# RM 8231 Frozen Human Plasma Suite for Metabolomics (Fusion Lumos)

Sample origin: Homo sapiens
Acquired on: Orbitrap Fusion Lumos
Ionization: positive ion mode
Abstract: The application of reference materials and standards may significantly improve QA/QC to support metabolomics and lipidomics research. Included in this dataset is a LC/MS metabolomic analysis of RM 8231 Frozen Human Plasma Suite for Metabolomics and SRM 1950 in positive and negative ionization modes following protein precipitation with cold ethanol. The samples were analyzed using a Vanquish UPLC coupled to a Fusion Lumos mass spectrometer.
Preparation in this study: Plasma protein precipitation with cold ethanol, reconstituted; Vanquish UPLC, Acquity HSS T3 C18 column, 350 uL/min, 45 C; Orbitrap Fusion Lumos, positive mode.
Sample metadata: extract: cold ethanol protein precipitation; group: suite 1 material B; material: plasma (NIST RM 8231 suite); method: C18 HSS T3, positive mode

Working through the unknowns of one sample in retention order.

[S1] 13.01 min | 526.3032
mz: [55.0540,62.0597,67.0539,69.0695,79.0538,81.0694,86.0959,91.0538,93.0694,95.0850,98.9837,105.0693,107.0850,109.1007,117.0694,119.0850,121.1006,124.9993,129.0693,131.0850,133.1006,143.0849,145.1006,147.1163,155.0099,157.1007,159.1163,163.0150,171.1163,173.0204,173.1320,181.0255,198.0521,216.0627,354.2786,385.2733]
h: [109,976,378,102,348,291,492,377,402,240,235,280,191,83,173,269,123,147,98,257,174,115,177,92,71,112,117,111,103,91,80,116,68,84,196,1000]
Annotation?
Small ions: 143.0849 C11H11+, 133.1006 C10H13+, 131.0850 C10H11+, 129.0693 C10H9+, 121.1006 C9H13+, 119.0850 C9H11+, 117.0694 C9H9+, 109.1007 C8H13+, 107.0850 C8H11+, 105.0693 C8H9+, 95.0850 C7H11+, 93.0694 C7H9+, 91.0538 C7H7+, 86.0959 C5H12N+, 81.0694 C6H9+, 79.0538 C6H7+, 69.0695 C5H9+, 67.0539 C5H7+, 62.0597 C2H8NO+, 55.0540 C4H7+. Possible markers: 91.0538 (benzyl or tropylium).

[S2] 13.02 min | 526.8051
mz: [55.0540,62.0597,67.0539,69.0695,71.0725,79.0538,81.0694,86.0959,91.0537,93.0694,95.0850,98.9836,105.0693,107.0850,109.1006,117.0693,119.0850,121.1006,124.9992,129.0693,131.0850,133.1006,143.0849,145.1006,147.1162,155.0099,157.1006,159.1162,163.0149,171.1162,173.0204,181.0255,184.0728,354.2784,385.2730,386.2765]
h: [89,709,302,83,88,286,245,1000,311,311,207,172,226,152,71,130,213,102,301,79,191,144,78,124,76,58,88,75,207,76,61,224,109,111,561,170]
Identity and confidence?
Small ions: 147.1162 C11H15+, 145.1006 C11H13+, 143.0849 C11H11+, 133.1006 C10H13+, 131.0850 C10H11+, 129.0693 C10H9+, 121.1006 C9H13+, 119.0850 C9H11+, 117.0693 C9H9+, 109.1006 C8H13+, 107.0850 C8H11+, 105.0693 C8H9+, 95.0850 C7H11+, 93.0694 C7H9+, 91.0537 C7H7+, 86.0959 C5H12N+, 81.0694 C6H9+, 79.0538 C6H7+, 69.0695 C5H9+, 67.0539 C5H7+, 62.0597 C2H8NO+, 55.0540 C4H7+. Possible markers: 91.0537 (benzyl or tropylium).

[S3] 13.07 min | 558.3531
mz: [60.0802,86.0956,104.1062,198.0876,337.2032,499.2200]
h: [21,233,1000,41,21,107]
ion: [null,"C5H12N+","C5H14NO+","C6H17NO4P+",null,null]
Which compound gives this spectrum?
Likely the lipid LPC 21:4 (C29H52NO7P, [M+H]+).

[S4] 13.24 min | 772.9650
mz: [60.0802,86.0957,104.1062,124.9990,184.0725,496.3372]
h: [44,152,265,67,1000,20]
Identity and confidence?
Small ions: 104.1062 C5H14NO+, 86.0957 C5H12N+. Possible markers: 104.1062 (choline).

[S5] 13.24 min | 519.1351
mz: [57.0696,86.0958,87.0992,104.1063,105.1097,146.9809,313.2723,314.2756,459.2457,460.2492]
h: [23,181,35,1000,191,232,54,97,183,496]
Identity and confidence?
Reads as siloxane background ion. This scan alone may not settle the call.

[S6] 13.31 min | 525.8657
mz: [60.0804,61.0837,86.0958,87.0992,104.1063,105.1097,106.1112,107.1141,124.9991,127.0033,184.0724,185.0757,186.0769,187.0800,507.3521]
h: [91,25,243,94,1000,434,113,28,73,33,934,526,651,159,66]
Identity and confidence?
Small ions: 104.1063 C5H14NO+, 86.0958 C5H12N+, 60.0804 C3H10N+. Possible markers: 104.1063 (choline).

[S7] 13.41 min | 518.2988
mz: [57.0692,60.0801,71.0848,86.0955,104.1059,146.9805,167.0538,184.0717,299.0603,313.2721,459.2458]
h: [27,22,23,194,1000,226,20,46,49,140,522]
ion: [null,null,null,"C5H12N+","C5H14NO+",null,null,null,null,"C19H37O3+",null]
Best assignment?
Likely formula C24H50NO6P ([M+K]+, ion C24H50KNO6P+). Another ion of the same compound would help confirm this.

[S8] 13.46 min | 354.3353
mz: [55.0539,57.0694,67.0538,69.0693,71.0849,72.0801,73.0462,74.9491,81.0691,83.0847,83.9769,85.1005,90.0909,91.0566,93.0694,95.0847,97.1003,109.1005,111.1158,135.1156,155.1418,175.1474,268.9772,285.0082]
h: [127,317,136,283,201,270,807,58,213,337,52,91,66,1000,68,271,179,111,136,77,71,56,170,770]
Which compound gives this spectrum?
Ion formula probably C22H44NO2+. Much of the strong signal is not assigned to this ion.

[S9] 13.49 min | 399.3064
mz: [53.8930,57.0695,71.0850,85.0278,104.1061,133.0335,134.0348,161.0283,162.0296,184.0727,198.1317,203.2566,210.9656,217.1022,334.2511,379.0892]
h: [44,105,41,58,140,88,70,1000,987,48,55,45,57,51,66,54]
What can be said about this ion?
Ion formula C21H44NaO5+; adduct and structure open. Another ion of the same compound would help confirm this. Much of the strong signal is not assigned to this ion.

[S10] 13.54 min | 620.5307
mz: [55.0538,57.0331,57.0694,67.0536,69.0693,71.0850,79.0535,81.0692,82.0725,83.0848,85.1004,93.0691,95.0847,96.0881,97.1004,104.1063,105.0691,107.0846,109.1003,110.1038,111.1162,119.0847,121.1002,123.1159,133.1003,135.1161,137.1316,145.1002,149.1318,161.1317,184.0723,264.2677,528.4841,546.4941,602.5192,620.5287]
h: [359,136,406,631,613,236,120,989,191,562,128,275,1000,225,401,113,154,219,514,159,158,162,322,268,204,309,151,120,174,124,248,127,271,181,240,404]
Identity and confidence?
Ion formula probably C39H71O5+.

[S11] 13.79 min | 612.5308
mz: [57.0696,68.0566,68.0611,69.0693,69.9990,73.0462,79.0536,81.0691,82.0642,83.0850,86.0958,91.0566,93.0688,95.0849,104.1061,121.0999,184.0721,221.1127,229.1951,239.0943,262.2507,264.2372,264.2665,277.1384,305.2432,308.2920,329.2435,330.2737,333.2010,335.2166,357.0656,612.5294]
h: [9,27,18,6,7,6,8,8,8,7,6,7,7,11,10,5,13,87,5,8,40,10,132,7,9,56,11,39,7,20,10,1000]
ion: ["C4H9+",null,null,"C5H9+",null,null,"C6H7+","C6H9+","C5H8N+","C6H11+","C5H12N+",null,"C7H9+","C7H11+","C5H14NO+",null,null,"C11H18NaO3+",null,null,"C18H32N+",null,"C18H34N+",null,"C18H34NaO2+","C20H38NO+","C20H34NaO2+","C20H37NNaO+",null,null,null,"precursor"]
What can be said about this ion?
Likely formula C38H71NO3 ([M+Na]+, ion C38H71NNaO3+). Another ion of the same compound would help confirm this.

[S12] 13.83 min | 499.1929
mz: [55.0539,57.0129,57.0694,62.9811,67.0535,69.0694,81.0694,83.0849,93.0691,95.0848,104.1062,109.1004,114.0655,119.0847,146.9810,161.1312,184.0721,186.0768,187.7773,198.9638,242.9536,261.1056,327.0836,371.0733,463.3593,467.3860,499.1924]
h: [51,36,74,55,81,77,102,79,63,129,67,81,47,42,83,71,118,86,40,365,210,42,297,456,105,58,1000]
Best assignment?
Small ions: 161.1312 C12H17+, 119.0847 C9H11+, 114.0655 C4H8N3O+, 109.1004 C8H13+, 104.1062 C5H14NO+, 95.0848 C7H11+, 93.0691 C7H9+, 83.0849 C6H11+, 81.0694 C6H9+, 69.0694 C5H9+, 67.0535 C5H7+, 57.0694 C4H9+, 55.0539 C4H7+.

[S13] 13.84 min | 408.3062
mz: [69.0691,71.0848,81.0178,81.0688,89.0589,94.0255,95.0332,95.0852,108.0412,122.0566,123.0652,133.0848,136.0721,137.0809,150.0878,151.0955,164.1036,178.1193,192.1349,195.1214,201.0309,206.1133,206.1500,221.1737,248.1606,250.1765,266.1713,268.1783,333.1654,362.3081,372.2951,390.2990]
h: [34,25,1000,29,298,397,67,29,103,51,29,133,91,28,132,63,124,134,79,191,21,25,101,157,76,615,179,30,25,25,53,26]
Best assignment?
Small ions: 151.0955 C6H15O4+, 133.0848 C6H13O3+, 89.0589 C4H9O2+. Possible markers: 89.0589 (polyethylene glycol unit).

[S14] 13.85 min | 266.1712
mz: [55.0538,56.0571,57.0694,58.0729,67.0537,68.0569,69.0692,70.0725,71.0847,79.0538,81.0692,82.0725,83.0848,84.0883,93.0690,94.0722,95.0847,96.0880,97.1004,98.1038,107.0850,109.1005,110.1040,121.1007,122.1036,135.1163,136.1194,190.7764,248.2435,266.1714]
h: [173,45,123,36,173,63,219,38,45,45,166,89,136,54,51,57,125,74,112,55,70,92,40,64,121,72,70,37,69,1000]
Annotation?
Small ions: 109.1005 C8H13+, 97.1004 C7H13+, 95.0847 C7H11+, 83.0848 C6H11+, 81.0692 C6H9+, 71.0847 C5H11+, 69.0692 C5H9+, 67.0537 C5H7+, 57.0694 C4H9+, 55.0538 C4H7+.

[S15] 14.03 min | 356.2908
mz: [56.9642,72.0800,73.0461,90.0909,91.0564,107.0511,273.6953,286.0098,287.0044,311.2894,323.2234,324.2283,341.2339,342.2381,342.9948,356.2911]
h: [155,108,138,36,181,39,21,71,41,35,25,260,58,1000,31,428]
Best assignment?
Ion formula C22H39NNaO+; adduct and structure open. Another ion of the same compound would help confirm this. Much of the strong signal is not assigned to this ion.

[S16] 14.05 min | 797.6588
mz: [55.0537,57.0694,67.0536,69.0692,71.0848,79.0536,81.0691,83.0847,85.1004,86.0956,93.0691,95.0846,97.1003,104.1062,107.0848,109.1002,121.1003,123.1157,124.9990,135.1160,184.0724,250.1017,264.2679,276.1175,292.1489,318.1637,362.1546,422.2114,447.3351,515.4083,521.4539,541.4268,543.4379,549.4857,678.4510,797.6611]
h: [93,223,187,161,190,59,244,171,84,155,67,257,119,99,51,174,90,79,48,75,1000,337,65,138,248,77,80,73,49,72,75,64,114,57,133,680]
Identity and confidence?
Small ions: 135.1160 C10H15+, 123.1157 C9H15+, 121.1003 C9H13+, 109.1002 C8H13+, 107.0848 C8H11+, 104.1062 C5H14NO+, 97.1003 C7H13+, 95.0846 C7H11+, 93.0691 C7H9+, 86.0956 C5H12N+, 85.1004 C6H13+, 83.0847 C6H11+, 81.0691 C6H9+, 79.0536 C6H7+, 71.0848 C5H11+, 69.0692 C5H9+, 67.0536 C5H7+, 57.0694 C4H9+, 55.0537 C4H7+.
